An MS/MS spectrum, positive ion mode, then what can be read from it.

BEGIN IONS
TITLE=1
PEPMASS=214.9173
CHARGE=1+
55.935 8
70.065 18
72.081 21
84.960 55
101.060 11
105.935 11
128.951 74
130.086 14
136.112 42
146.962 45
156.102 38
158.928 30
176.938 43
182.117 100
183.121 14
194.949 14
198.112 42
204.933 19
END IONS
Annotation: Likely inorganic or metal-containing ion. It comes off at 0.3 min.

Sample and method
Source: Mus musculus
MS platform: Q Exactive
Study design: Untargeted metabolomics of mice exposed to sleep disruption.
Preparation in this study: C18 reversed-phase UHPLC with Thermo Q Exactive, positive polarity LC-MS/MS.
This injection: run type: standard; material: standard mix; method: C18 reversed-phase UHPLC, positive mode, Q Exactive; strain: C57BL/6N
Data set: ONR MouseStudy
Tags: Sleep disruption
Accession: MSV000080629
